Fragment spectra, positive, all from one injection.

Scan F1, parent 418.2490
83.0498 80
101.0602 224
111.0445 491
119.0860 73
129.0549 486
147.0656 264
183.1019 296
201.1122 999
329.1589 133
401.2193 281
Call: Small ions: 119.0860 C9H11+, 83.0498 C5H7O+. Formula: undetermined. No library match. Retention 5.3 min.

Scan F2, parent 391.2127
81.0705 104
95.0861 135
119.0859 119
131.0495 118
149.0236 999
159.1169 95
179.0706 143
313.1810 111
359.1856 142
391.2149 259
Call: C22H31O6+; most likely C22H30O6 as [M+H]+. No structure assigned. Retention 5.3 min.
Peak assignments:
  81.0705: C6H9+
  95.0861: C7H11+
  119.0859: C9H11+
  131.0495: C9H7O+
  149.0236: C8H5O3+
  159.1169: C12H15+
  179.0706: C10H11O3+
  313.1810: C20H25O3+ (C2H6O3 lost)
  359.1856: C21H27O5+ (CH4O lost)
  391.2149: precursor

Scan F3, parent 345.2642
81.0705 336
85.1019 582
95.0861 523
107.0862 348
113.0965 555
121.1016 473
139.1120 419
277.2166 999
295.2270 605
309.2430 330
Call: Tentatively the lipid FA 18:1;O3 methyl ester (C19H36O5, [M+H]+). Retention 5.3 min.
Peak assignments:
  81.0705: C6H9+
  85.1019: C6H13+
  95.0861: C7H11+
  107.0862: C8H11+
  113.0965: C7H13O+
  121.1016: C9H13+
  139.1120: C9H15O+
  277.2166: C18H29O2+ (CH8O3 lost)
  295.2270: C18H31O3+ (CH6O2 lost)
  309.2430: C19H33O3+ (2 H2O lost)

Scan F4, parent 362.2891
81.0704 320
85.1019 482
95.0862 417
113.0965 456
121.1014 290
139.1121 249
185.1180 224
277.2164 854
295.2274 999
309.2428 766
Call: Tentatively the lipid FA 18:1;O3 methyl ester (C19H36O5, [M+NH4]+). Retention 5.3 min.
Peak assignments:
  81.0704: C6H9+
  85.1019: C6H13+
  95.0862: C7H11+
  113.0965: C7H13O+
  121.1014: C9H13+
  139.1121: C9H15O+
  185.1180: C10H17O3+
  277.2164: C18H29O2+ (CH11NO3 lost)
  295.2274: C18H31O3+ (CH9NO2 lost)
  309.2428: C19H33O3+ (2 H2O + NH3 lost)

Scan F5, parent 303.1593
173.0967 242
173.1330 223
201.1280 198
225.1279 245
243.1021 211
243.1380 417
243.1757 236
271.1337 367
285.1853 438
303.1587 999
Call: Composition C18H23O4+; not identified further. Retention 5.3 min.
Peak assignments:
  173.0967: C12H13O+
  173.1330: C13H17+
  201.1280: C14H17O+
  225.1279: C16H17O+ (C2H6O3 lost)
  243.1021: C15H15O3+ (C3H8O lost)
  243.1380: C16H19O2+ (C2H4O2 lost)
  271.1337: C17H19O3+ (CH4O lost)
  303.1587: precursor

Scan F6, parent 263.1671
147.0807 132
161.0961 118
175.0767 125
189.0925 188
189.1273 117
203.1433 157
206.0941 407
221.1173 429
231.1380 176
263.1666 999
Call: Formula: undetermined. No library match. Retention 5.3 min.

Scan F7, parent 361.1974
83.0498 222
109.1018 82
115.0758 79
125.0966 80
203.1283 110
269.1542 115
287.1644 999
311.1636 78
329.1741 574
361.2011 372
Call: Best ion formula, uncertain: C19H30NaO5+. Another ion of the same compound would help confirm this. Retention 5.4 min.
Peak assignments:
  83.0498: C5H7O+
  109.1018: C8H13+
  115.0758: C6H11O2+
  125.0966: C8H13O+
  203.1283: C10H19O4+
  269.1542: C18H21O2+ (CH9NaO3 lost)
  329.1741: C18H26NaO4+ (CH4O lost)
  361.2011: precursor

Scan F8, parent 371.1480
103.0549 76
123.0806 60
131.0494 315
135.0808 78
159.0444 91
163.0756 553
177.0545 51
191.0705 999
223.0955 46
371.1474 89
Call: Best ion formula, uncertain: C19H24NaO6+. Another ion of the same compound would help confirm this. Retention 5.4 min.
Peak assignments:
  103.0549: C8H7+
  123.0806: C8H11O+
  131.0494: C9H7O+
  135.0808: C9H11O+
  159.0444: C10H7O2+
  163.0756: C10H11O2+
  177.0545: C10H9O3+
  191.0705: C11H11O3+
  223.0955: C10H16NaO4+
  371.1474: precursor

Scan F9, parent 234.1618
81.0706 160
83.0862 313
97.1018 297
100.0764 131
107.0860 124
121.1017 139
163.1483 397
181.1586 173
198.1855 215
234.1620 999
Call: Best ion formula, uncertain: C12H25ClNO+. This scan alone may not settle the call. Retention 5.4 min.
Peak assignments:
  81.0706: C6H9+
  83.0862: C6H11+
  97.1018: C7H13+
  100.0764: C5H10NO+
  107.0860: C8H11+
  121.1017: C9H13+
  198.1855: C12H24NO+ (HCl lost)
  234.1620: precursor

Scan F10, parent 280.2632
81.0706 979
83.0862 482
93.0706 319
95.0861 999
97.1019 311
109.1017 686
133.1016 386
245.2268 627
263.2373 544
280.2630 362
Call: Likely the lipid FA 18:2 amide (C18H33NO, [M+H]+). Retention 5.6 min.
Peak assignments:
  81.0706: C6H9+
  83.0862: C6H11+
  93.0706: C7H9+
  95.0861: C7H11+
  97.1019: C7H13+
  109.1017: C8H13+
  133.1016: C10H13+
  245.2268: C18H29+ (H2O + NH3 lost)
  263.2373: C18H31O+ (NH3 lost)
  280.2630: precursor

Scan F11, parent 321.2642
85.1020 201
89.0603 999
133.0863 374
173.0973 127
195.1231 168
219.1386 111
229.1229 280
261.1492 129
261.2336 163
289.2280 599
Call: Small ions: 89.0603 C4H9O2+, 85.1020 C6H13+. Often a marker: 89.0603 (polyethylene glycol unit); isomers are possible. Formula: undetermined. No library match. Retention 5.7 min.

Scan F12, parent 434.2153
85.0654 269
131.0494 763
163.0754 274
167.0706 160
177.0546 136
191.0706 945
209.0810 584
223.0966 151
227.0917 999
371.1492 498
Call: Small ions: 85.0654 C5H9O+. Candidate ion formulas, none certain: C21H33NNaO7+, score 0.15; C23H32NO7+, score 0.09. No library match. Retention 5.7 min.

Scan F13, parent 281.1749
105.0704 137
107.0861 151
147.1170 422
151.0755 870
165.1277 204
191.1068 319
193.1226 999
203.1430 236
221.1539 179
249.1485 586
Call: Composition C16H25O4+; not identified further. This scan alone may not settle the call. Retention 5.7 min.
Peak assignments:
  105.0704: C8H9+
  107.0861: C8H11+
  147.1170: C11H15+
  151.0755: C9H11O2+
  165.1277: C11H17O+
  191.1068: C12H15O2+ (C4H10O2 lost)
  193.1226: C12H17O2+ (C4H8O2 lost)
  203.1430: C14H19O+ (C2H6O3 lost)
  221.1539: C14H21O2+ (C2H4O2 lost)
  249.1485: C15H21O3+ (CH4O lost)

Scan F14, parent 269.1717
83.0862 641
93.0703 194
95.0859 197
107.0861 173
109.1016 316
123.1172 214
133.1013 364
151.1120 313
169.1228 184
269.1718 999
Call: C13H26NaO4+; most likely C13H26O4 as [M+Na]+. No structure assigned. Another ion of the same compound would help confirm this. Retention 5.7 min.
Peak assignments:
  83.0862: C6H11+
  93.0703: C7H9+
  95.0859: C7H11+
  107.0861: C8H11+
  109.1016: C8H13+
  123.1172: C9H15+
  133.1013: C10H13+
  151.1120: C10H15O+
  169.1228: C10H17O2+
  269.1718: precursor

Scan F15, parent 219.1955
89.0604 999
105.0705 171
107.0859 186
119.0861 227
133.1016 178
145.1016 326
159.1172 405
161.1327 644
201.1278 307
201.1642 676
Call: C12H27O3+; most likely C12H26O3 as [M+H]+. No structure assigned. Retention 5.7 min.

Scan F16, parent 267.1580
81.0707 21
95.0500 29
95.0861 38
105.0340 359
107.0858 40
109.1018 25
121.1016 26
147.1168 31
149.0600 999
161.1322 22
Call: Best ion formula, uncertain: C15H23O4+. This scan alone may not settle the call. Retention 5.7 min.
Peak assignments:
  105.0340: C7H5O+
  149.0600: C9H9O2+
Candidates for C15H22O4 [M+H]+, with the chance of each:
  2-(2-butoxyethoxy)ethyl benzoate, CCCCOCCOCCOC(=O)c1ccccc1: 36%
  not listed: 64%

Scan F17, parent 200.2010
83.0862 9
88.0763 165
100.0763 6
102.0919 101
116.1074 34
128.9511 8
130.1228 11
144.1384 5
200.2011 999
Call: Likely Dodecanamide, CCCCCCCCCCCC(N)=O or a close isomer (C12H25NO, [M+H]+). Likely class: Fatty Acyls. Retention 5.7 min.
Peak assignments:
  83.0862: C6H11+
  88.0763: C4H10NO+
  102.0919: C5H12NO+ (C7H14 lost)
  116.1074: C6H14NO+ (C6H12 lost)
  130.1228: C7H16NO+ (C5H10 lost)
  200.2011: precursor
Candidates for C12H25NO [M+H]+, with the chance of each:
  Dodecanamide, CCCCCCCCCCCC(N)=O: 82%
  not listed: 18%

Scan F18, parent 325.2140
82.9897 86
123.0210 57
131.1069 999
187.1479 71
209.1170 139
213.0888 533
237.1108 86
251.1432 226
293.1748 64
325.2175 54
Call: Best ion formula, uncertain: C22H29O2+. Retention 5.8 min.
Peak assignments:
  131.1069: C7H15O2+
  187.1479: C14H19+
  251.1432: C18H19O+ (C4H10O lost)
  325.2175: precursor

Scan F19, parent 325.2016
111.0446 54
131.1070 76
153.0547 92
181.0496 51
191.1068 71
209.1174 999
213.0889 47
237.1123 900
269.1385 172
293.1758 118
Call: C18H29O5+; most likely C18H28O5 as [M+H]+. No structure assigned. Retention 5.9 min.
Peak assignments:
  111.0446: C6H7O2+
  131.1070: C7H15O2+
  153.0547: C8H9O3+
  181.0496: C9H9O4+
  191.1068: C12H15O2+
  209.1174: C12H17O3+
  237.1123: C13H17O4+ (C5H12O lost)
  269.1385: C14H21O5+ (C4H8 lost)
  293.1758: C17H25O4+ (CH4O lost)

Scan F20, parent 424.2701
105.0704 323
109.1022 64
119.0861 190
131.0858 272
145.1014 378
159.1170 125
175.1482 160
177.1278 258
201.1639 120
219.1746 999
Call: Candidate ion formulas, none certain: C23H38NO6+, score 0.80. Under C23H38NO6+: assigned ions: 219.1746 C15H23O+, 201.1639 C15H21+, 177.1278 C12H17O+, 175.1482 C13H19+, 159.1170 C12H15+, 145.1014 C11H13+, 131.0858 C10H11+, 119.0861 C9H11+, 109.1022 C8H13+, 105.0704 C8H9+. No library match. Retention 5.9 min.

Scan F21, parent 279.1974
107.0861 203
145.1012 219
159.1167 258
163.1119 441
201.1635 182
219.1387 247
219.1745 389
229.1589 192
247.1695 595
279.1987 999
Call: Composition C17H27O3+; not identified further. This scan alone may not settle the call. Retention 5.9 min.
Peak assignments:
  107.0861: C8H11+
  145.1012: C11H13+
  159.1167: C12H15+
  163.1119: C11H15O+
  201.1635: C15H21+ (C2H6O3 lost)
  219.1387: C14H19O2+ (C3H8O lost)
  219.1745: C15H23O+ (C2H4O2 lost)
  229.1589: C16H21O+ (CH6O2 lost)
  247.1695: C16H23O2+ (CH4O lost)
  279.1987: precursor

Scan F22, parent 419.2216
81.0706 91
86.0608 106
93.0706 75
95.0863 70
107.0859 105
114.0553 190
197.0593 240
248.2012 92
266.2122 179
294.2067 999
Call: Small ions: 114.0553 C5H8NO2+, 107.0859 C8H11+, 95.0863 C7H11+, 93.0706 C7H9+, 86.0608 C4H8NO+, 81.0706 C6H9+. Candidate ion formulas, none certain: C19H35N2O6S+, score 0.25. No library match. Retention 6.0 min.

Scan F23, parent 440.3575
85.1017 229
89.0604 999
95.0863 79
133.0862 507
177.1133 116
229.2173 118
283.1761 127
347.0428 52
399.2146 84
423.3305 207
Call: Tentatively CCCCCCCCCCOCCOCCOCCOCCOCCOCCO or a related isomer (C22H46O7, [M+NH4]+). Likely class: Organooxygen compounds. Retention 6.1 min.
Peak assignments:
  85.1017: C6H13+
  89.0604: C4H9O2+
  95.0863: C7H11+
  133.0862: C6H13O3+
  177.1133: C8H17O4+
  229.2173: C14H29O2+
  283.1761: C12H27O7+
Candidates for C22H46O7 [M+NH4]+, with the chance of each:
  CCCCCCCCCCOCCOCCOCCOCCOCCOCCO: 45%
  CC(C)CCCCCCCOCCOCCOCCOCCOCCOCCO: 6%
  not listed: 49%

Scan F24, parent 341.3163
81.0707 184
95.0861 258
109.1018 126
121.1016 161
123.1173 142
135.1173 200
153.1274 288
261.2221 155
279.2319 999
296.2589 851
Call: Best ion formula, uncertain: C20H41N2O2+. This scan alone may not settle the call. Retention 6.1 min.
Peak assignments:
  81.0707: C6H9+
  95.0861: C7H11+
  109.1018: C8H13+
  121.1016: C9H13+
  123.1173: C9H15+
  135.1173: C10H15+
  153.1274: C10H17O+
  296.2589: C18H34NO2+ (C2H7N lost)

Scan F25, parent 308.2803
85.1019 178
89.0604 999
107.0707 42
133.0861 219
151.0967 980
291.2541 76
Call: Tentatively 2-[2-(2-decoxyethoxy)ethoxy]ethanol, CCCCCCCCCCOCCOCCOCCO or a related isomer (C16H34O4, [M+NH4]+). Likely class: Organooxygen compounds. Retention 6.1 min.
Peak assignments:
  85.1019: C6H13+
  107.0707: C4H11O3+
  151.0967: C6H15O4+
  291.2541: C16H35O4+ (NH3 lost)
Candidates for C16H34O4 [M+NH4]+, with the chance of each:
  2-[2-(2-decoxyethoxy)ethoxy]ethanol, CCCCCCCCCCOCCOCCOCCO: 56%
  2-[2-[2-(8-methylnonoxy)ethoxy]ethoxy]ethanol, CC(C)CCCCCCCOCCOCCOCCO: 11%
  not listed: 33%

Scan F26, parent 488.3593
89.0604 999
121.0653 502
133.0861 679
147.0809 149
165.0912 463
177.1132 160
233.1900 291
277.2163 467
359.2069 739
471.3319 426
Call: Likely CC(C)(C)CC(C)(C)c1ccc(OCCOCCOCCOCCOCCOCCO)cc1 (C26H46O7, [M+NH4]+). Likely class: Benzene and substituted derivatives. Retention 6.3 min.
Peak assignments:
  121.0653: C8H9O+
  147.0809: C10H11O+
  165.0912: C10H13O2+
  233.1900: C16H25O+ from *CCOc1ccc(C(C)(C)CC(C)(C)C)cc1
  359.2069: C18H31O7+ from *c1ccc(OCCOCCOCCOCCOCCOCCO)cc1
  471.3319: C26H47O7+ (NH3 lost)
Candidates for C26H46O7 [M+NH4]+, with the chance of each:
  CC(C)(C)CC(C)(C)c1ccc(OCCOCCOCCOCCOCCOCCO)cc1: 76%
  not listed: 24%

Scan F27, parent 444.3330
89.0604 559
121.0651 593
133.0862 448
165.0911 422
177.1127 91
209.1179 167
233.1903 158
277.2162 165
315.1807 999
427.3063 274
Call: Likely CC(C)(C)CC(C)(C)c1ccc(OCCOCCOCCOCCOCCO)cc1 (C24H42O6, [M+NH4]+). Likely class: Benzene and substituted derivatives. Retention 6.3 min.
Peak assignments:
  121.0651: C8H9O+
  165.0911: C10H13O2+
  209.1179: C12H17O3+
  233.1903: C16H25O+ from *CCOc1ccc(C(C)(C)CC(C)(C)C)cc1
  315.1807: C16H27O6+ from *c1ccc(OCCOCCOCCOCCOCCO)cc1
  427.3063: C24H43O6+ (NH3 lost)
Candidates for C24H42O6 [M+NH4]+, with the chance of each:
  CC(C)(C)CC(C)(C)c1ccc(OCCOCCOCCOCCOCCO)cc1: 76%
  not listed: 24%

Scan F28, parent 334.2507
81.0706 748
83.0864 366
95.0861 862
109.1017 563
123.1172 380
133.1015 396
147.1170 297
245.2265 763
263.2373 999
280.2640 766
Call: Small ions: 147.1170 C11H15+, 133.1015 C10H13+, 123.1172 C9H15+, 109.1017 C8H13+, 95.0861 C7H11+, 83.0864 C6H11+, 81.0706 C6H9+. Formula: undetermined. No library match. Retention 6.3 min.

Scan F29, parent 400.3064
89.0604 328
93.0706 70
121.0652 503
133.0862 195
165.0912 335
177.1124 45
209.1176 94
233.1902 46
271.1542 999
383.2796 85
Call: Likely Triton X-45(n=4), CC(C)(C)CC(C)(C)c1ccc(OCCOCCOCCOCCO)cc1 (C22H38O5, [M+NH4]+). Likely class: Benzene and substituted derivatives. Retention 6.3 min.
Peak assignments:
  93.0706: C7H9+
  121.0652: C8H9O+
  165.0912: C10H13O2+
  209.1176: C12H17O3+
  271.1542: C14H23O5+ from *c1ccc(OCCOCCOCCOCCO)cc1
  383.2796: C22H39O5+ (NH3 lost)
Candidates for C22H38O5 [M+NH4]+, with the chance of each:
  Triton X-45(n=4), CC(C)(C)CC(C)(C)c1ccc(OCCOCCOCCOCCO)cc1: 79%
  not listed: 21%

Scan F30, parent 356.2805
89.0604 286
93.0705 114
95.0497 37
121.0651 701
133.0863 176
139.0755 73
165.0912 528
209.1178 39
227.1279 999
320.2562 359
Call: [M+NH4]+ of C20H34O4; best candidate, uncertain: CC(C)(C)CC(C)(C)c1ccc(OCCOCCOCCO)cc1. Retention 6.3 min.
Peak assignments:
  93.0705: C7H9+
  121.0651: C8H9O+
  139.0755: C8H11O2+
  165.0912: C10H13O2+
  227.1279: C12H19O4+
Candidates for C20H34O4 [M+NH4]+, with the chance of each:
  CC(C)(C)CC(C)(C)c1ccc(OCCOCCOCCO)cc1: 62%
  CCCCCC(C)(C)c1ccc(OCCOCCOCCO)cc1: 6%
  not listed: 32%

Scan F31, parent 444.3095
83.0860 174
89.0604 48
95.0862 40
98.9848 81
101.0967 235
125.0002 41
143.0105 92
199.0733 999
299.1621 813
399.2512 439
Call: C20H47NO7P+; most likely C20H43O7P as [M+NH4]+. No structure assigned. Retention 6.4 min.
Peak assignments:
  83.0860: C6H11+
  89.0604: C4H9O2+
  95.0862: C7H11+
  98.9848: H4O4P+
  101.0967: C6H13O+
  125.0002: C2H6O4P+
  143.0105: C2H8O5P+
  199.0733: C6H16O5P+
  299.1621: C12H28O6P+
  399.2512: C18H40O7P+ (C2H7N lost)
Candidates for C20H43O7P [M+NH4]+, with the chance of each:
  CCCCCCOCCOP(=O)(OCCOCCCC)OCCOCCCC (in silico): 10%
  not listed: 90%

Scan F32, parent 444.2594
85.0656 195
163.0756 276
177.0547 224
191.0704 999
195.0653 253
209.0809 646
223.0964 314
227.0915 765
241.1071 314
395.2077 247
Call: C22H38NO8+; most likely C22H34O8 as [M+NH4]+. No structure assigned. Retention 6.4 min.
Peak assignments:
  85.0656: C5H9O+
  163.0756: C10H11O2+
  177.0547: C10H9O3+
  191.0704: C11H11O3+
  195.0653: C10H11O4+
  209.0809: C11H13O4+
  223.0964: C12H15O4+
  227.0915: C11H15O5+
  241.1071: C12H17O5+
  395.2077: C21H31O7+ (CH7NO lost)

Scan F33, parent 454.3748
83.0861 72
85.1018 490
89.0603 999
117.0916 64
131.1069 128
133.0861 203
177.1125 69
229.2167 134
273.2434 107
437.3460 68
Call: Tentatively CCCCCCCCCCCOCCOCCOCCOCCOCCOCCO or a related isomer (C23H48O7, [M+NH4]+). Likely class: Organooxygen compounds. Retention 6.5 min.
Peak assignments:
  83.0861: C6H11+
  85.1018: C6H13+
  89.0603: C4H9O2+
  117.0916: C6H13O2+
  131.1069: C7H15O2+
  133.0861: C6H13O3+
  177.1125: C8H17O4+
  229.2167: C14H29O2+

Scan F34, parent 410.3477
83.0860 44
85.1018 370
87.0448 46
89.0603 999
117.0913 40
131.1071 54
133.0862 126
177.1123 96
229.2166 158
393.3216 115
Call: Tentatively 2-[2-[2-[2-(2-undecoxyethoxy)ethoxy]ethoxy]ethoxy]ethanol, CCCCCCCCCCCOCCOCCOCCOCCOCCO or a related isomer (C21H44O6, [M+NH4]+). Likely class: Organooxygen compounds. Retention 6.5 min.
Peak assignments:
  83.0860: C6H11+
  85.1018: C6H13+
  87.0448: C4H7O2+
  117.0913: C6H13O2+
  131.1071: C7H15O2+
  393.3216: C21H45O6+ (NH3 lost)

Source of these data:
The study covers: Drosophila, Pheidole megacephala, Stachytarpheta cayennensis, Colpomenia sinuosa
Mass spectrometer: Q Exactive
Preparation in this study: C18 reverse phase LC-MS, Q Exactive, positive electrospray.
Extract: methanol (100%)
Method: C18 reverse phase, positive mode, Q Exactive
Material: seawater dissolved organic matter
Latitude and longitude as deposited: 21.62 N, 158.02 W
Project: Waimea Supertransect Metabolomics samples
